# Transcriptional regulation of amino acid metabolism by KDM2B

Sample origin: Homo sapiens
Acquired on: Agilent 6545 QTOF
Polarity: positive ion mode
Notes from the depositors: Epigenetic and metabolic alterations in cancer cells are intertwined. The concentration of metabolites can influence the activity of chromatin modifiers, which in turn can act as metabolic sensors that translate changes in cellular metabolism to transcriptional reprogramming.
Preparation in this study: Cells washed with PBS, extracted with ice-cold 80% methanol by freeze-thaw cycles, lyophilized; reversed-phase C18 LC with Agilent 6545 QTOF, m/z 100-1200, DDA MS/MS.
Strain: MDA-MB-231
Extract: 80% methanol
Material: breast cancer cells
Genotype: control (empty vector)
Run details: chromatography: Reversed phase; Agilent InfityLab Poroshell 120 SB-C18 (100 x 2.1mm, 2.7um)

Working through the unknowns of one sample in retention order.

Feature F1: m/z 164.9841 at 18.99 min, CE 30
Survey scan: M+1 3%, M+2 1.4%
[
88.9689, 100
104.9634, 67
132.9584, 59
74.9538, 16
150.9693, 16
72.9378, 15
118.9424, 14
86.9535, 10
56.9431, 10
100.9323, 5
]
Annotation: Reads as inorganic or metal-containing ion.

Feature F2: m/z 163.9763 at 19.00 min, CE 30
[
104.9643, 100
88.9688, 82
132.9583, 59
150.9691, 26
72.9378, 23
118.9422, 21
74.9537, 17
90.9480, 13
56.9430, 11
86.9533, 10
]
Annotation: Reads as inorganic or metal-containing ion.

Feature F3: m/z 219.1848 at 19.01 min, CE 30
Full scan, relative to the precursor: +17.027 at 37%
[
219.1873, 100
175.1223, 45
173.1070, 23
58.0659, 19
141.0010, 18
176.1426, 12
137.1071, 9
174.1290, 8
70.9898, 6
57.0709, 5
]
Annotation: Best ion formula, uncertain: C14H23N2+. The call may need more than this one scan.
